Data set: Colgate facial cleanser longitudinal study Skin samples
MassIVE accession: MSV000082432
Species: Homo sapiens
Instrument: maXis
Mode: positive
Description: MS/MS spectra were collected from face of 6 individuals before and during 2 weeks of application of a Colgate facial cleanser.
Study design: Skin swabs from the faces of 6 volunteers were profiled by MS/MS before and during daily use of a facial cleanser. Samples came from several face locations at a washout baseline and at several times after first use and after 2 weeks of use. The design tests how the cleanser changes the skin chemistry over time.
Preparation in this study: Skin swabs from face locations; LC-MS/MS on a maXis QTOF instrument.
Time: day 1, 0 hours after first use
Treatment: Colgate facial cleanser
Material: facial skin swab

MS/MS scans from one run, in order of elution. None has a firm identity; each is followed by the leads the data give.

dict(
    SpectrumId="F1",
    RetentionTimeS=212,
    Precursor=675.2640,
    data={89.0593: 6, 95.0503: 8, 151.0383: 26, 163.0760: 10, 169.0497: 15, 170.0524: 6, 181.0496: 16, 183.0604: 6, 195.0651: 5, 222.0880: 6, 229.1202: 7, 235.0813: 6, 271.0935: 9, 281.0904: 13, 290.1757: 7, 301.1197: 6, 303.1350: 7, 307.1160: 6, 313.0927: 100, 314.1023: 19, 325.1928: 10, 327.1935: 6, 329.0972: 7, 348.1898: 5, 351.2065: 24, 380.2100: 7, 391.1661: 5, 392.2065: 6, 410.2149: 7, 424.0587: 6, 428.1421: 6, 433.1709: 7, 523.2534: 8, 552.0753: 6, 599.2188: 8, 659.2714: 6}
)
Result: [M+H]+ of C34H42O14; a weak lead is COc1cc(CC(CO)C(CO)Cc2ccc(OC3OC(COC(=O)c4ccc(O)c(OC)c4)C(O)C(O)C3O)c(OC)c2)ccc1O or something close to it. Class: Lignan glycosides. This scan alone may not settle the call. Estimated probability 0.52.
Candidates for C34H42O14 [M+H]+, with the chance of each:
COc1cc(CC(CO)C(CO)Cc2ccc(OC3OC(COC(=O)c4ccc(O)c(OC)c4)C(O)C(O)C3O)c(OC)c2)ccc1O (0.39)
none of these (0.61)

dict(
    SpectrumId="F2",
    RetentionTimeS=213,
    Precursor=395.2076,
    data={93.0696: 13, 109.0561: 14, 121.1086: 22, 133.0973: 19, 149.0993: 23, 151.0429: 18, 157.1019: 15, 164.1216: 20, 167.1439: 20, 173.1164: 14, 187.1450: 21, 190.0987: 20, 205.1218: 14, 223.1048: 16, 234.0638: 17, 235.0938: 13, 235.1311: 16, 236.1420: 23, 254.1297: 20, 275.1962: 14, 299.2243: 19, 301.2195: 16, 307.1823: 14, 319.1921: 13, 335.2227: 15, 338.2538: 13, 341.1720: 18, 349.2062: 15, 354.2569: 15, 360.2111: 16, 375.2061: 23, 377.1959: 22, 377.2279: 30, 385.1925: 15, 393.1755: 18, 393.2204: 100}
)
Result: Fragments with one fitting formula: 167.1439 C11H19O+, 157.1019 C12H13+, 133.0973 C5H13N2O2+.

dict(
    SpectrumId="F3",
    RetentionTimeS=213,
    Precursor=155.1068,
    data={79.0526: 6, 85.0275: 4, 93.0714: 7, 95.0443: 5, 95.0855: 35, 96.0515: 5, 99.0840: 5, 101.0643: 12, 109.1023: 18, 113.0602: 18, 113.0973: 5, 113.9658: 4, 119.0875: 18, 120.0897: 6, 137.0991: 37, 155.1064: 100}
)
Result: Mass differences fit C2H2O to 113.0973, C3H6 to 113.0602, CH2O2 to 109.1023, C2H4O2 to 95.0855. Composition C9H15O2+; not identified further. This scan alone may not settle the call.

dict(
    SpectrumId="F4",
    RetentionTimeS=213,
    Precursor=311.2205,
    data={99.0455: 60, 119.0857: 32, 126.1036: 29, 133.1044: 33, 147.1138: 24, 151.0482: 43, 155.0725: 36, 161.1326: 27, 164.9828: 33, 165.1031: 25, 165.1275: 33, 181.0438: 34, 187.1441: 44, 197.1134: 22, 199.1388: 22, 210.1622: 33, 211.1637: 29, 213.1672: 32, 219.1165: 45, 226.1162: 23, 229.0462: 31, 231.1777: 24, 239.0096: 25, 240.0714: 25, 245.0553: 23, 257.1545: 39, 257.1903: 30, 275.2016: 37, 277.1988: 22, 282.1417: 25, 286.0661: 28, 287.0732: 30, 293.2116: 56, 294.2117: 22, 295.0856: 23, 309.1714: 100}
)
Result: Tentative composition C18H31O4+. This scan alone may not settle the call. Some main peaks are unassigned, so the spectrum may be mixed.

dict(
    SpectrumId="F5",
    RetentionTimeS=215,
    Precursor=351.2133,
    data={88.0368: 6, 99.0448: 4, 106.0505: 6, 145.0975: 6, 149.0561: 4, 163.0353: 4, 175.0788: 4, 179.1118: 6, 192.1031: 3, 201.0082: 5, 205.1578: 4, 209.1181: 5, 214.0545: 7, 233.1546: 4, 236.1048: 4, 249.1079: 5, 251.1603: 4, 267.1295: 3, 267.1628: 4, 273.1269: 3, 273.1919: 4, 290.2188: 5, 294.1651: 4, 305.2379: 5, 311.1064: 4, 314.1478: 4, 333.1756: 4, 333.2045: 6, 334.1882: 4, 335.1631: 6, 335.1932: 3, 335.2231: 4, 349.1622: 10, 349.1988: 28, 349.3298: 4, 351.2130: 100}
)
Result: Mass differences fit NH3 to 334.1882. Fragments with one fitting formula: 145.0975 C6H13N2O2+, 106.0505 C3H8NO3+, 99.0448 C5H7O2+.

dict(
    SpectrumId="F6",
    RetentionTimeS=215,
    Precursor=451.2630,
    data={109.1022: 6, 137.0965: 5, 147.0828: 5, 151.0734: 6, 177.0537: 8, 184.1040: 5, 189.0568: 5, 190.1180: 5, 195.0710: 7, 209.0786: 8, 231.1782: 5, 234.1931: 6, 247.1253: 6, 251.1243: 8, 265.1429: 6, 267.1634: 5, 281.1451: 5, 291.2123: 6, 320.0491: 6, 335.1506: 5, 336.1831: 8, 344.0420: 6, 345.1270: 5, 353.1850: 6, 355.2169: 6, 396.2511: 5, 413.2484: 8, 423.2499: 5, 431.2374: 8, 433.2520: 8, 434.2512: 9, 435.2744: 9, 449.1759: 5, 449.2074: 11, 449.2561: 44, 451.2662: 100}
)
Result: Mass differences fit H2O to 433.2520. Fragments with one fitting formula: 137.0965 C9H13O+.

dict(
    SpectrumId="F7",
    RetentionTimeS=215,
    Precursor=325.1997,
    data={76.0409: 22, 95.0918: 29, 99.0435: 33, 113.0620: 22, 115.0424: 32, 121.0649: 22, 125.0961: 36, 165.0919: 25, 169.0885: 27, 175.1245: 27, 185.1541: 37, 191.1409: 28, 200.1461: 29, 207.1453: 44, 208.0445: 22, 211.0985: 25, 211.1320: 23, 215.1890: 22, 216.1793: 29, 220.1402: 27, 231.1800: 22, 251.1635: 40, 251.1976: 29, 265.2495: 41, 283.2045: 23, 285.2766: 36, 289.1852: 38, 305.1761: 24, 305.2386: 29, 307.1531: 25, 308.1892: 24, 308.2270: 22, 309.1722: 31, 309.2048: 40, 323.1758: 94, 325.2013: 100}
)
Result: Fragments with one fitting formula: 125.0961 C8H13O+, 121.0649 C8H9O+.

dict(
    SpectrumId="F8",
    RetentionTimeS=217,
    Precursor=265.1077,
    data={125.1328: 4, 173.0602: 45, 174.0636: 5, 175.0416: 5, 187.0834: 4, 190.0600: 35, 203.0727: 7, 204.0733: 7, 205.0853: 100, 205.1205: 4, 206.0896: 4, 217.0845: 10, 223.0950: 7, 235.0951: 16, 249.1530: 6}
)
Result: Composition C14H17O5+; not identified further. This scan alone may not settle the call. Estimated probability 0.97.
Candidates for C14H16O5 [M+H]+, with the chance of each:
COC(=O)C1=C(O)CCc2c1ccc(OC)c2OC (0.12)
2-(3,4-dimethoxyphenyl)-4-methoxy-2,3-dihydropyran-6-one, COC1=CC(=O)OC(c2ccc(OC)c(OC)c2)C1 (0.03)
none of these (0.85)

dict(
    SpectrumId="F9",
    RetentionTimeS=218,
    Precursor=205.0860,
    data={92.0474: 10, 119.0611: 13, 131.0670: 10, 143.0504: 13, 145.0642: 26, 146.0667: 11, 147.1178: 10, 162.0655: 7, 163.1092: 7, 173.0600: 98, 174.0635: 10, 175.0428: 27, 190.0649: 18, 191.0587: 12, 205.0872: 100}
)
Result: Mass differences fit CH4O to 173.0600, C2H4O2 to 145.0642. Assigned ions: 173.0600 C11H9O2+, 145.0642 C10H9O+. Ion C12H13O3+, likely [M+H]+ of C12H12O3; structure open. Estimated probability 0.72.
Candidates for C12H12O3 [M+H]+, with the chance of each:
1-Naphthalenol, 4,8-dimethoxy-, COc1ccc(O)c2c(OC)cccc12 (0.05)
5,6-dimethoxynaphthalen-1-ol, COc1ccc2c(O)cccc2c1OC (0.04)
5,8-dimethoxynaphthalen-1-ol, COc1ccc(OC)c2c(O)cccc12 (0.03)
none of these (0.88)

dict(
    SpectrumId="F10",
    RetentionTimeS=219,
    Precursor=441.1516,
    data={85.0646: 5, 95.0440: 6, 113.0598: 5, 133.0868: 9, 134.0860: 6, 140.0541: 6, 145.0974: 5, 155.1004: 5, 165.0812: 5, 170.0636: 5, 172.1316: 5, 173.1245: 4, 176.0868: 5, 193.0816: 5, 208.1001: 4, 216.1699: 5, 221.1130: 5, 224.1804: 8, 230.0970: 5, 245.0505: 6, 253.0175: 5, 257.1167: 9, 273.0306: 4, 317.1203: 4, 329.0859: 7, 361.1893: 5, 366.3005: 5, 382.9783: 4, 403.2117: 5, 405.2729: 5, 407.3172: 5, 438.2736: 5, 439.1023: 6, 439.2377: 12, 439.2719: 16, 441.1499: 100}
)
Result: Tentative composition C22H26NaO8+. This scan alone may not settle the call.

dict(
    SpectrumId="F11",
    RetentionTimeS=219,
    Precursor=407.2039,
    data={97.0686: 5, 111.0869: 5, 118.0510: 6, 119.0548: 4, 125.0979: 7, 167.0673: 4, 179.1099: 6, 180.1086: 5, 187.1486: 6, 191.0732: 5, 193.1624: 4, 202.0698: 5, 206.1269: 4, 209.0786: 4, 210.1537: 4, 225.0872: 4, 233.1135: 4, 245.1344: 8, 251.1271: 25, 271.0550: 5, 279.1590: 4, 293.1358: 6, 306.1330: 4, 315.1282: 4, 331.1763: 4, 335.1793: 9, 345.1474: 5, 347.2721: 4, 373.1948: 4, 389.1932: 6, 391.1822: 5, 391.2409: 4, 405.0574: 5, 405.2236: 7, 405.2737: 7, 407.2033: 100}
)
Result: Mass differences fit H2O to 389.1932. Tentative composition C20H32NaO7+.

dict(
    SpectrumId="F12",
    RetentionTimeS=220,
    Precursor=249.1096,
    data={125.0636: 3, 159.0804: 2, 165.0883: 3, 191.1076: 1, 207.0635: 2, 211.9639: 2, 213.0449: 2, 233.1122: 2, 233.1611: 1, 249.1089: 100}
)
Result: Mass differences fit C3H6 to 207.0635. Tentative composition C12H18NaO4+.

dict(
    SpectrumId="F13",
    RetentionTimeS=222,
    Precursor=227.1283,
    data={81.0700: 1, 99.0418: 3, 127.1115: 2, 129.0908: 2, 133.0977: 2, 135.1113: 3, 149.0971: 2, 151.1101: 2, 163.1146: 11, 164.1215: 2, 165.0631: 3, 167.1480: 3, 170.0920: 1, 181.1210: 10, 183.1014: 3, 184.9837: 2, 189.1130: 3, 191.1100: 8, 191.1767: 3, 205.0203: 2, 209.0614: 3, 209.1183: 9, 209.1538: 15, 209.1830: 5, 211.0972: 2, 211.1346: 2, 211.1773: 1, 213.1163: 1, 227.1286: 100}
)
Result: Mass differences fit H2O to 209.1183. Tentative composition C12H19O4+.

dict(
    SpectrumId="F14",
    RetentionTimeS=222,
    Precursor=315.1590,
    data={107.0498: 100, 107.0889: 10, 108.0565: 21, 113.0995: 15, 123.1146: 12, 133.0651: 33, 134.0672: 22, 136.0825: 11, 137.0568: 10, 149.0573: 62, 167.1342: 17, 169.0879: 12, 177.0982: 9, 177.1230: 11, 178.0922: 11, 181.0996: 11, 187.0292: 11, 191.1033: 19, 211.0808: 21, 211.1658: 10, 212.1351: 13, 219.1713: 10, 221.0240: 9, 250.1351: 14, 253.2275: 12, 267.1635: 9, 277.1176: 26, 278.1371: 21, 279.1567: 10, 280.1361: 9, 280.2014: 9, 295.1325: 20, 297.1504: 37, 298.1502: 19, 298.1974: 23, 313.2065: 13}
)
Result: Ion C19H23O4+, likely [M+H]+ of C19H22O4; structure open. Some main peaks are unassigned, so the spectrum may be mixed.

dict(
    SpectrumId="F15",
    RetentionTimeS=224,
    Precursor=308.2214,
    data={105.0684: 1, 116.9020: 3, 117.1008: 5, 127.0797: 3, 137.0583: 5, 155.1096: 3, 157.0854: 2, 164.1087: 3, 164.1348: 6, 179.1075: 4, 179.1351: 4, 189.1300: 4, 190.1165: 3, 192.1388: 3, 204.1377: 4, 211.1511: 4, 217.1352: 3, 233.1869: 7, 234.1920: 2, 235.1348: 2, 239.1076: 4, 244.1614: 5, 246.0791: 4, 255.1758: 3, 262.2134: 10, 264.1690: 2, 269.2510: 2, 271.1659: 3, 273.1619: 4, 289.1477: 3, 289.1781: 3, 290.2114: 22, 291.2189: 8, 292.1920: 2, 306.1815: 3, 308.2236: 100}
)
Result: Mass differences fit H2O to 290.2114. Ion C18H30NO3+, likely [M+H]+ of C18H29NO3; structure open.
